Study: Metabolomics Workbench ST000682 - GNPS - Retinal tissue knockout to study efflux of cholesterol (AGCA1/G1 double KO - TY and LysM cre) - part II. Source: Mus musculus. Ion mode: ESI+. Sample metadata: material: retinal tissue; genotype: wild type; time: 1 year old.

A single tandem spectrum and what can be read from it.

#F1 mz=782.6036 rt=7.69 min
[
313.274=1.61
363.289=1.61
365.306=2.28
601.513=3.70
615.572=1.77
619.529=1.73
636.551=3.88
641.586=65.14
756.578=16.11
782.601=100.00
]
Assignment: Tentative composition C45H85NO7P+. Class: Glycerophospholipids.
Peak formulas, by exact mass: 782.601 = precursor; 641.586 = C43H77O3+; 636.551 = C39H75NO3P+
